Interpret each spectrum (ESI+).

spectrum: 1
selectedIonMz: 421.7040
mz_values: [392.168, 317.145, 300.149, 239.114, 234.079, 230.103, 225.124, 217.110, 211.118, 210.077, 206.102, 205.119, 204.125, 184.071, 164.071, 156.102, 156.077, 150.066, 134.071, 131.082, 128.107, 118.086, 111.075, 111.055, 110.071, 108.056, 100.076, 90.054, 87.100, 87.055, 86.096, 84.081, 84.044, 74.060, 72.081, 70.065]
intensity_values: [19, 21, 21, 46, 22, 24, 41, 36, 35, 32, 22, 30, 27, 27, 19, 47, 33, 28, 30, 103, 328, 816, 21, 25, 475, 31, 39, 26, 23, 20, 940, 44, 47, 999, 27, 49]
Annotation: Fragments with one fitting formula: 131.082 C5H11N2O2+, 128.107 C7H14NO+, 118.086 C5H12NO2+, 110.071 C5H8N3+, 86.096 C5H12N+, 74.060 C3H8NO+. Elutes at 2.6 min.

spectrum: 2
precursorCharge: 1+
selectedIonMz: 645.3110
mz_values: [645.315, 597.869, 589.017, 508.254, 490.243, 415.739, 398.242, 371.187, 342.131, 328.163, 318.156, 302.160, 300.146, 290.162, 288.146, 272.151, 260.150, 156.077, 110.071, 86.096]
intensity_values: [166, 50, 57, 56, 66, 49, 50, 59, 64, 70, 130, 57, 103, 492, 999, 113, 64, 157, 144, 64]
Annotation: Fragments with one fitting formula: 156.077 C6H10N3O2+, 110.071 C5H8N3+, 86.096 C5H12N+. Elutes at 2.6 min.

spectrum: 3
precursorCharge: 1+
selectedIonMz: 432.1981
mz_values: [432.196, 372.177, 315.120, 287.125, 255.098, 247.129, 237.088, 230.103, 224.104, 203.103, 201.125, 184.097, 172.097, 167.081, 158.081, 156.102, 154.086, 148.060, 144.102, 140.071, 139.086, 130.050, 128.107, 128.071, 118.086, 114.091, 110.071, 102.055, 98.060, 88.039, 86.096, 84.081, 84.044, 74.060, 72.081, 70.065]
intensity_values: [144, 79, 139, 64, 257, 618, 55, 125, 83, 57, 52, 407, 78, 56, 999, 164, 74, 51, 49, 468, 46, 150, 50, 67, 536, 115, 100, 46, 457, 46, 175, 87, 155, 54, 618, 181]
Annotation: Formula candidates: C18H30N3O9+ (96% of fragment height). Top candidate: [M+H]+ of C18H29N3O9. Under C18H30N3O9+: fragment formulas: 372.177 C16H26N3O7+, 255.098 C11H15N2O5+, 247.129 C10H19N2O5+, 237.088 C11H13N2O4+, 230.103 C10H16NO5+, 224.104 C10H14N3O3+, 203.103 C8H15N2O4+, 184.097 C9H14NO3+, 172.097 C8H14NO3+, 167.081 C8H11N2O2+, 158.081 C7H12NO3+, 156.102 C8H14NO2+, 154.086 C8H12NO2+, 148.060 C5H10NO4+, 144.102 C7H14NO2+, 140.071 C7H10NO2+, 130.050 C5H8NO3+, 128.107 C7H14NO+, 128.071 C6H10NO2+, 118.086 C5H12NO2+, 114.091 C6H12NO+, 110.071 C5H8N3+, 102.055 C4H8NO2+, 98.060 C5H8NO+, 88.039 C3H6NO2+, 86.096 C5H12N+, 84.081 C5H10N+, 84.044 C4H6NO+, 74.060 C3H8NO+, 72.081 C4H10N+, 70.065 C4H8N+. Elutes at 2.6 min.

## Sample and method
Species: Amycolatopsis japonicum
Instrument: Orbitrap ID-X
Preparation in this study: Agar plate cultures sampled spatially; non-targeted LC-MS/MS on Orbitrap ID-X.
Setting: agar plate
Genotype: EDDS gene deletion mutant
Study: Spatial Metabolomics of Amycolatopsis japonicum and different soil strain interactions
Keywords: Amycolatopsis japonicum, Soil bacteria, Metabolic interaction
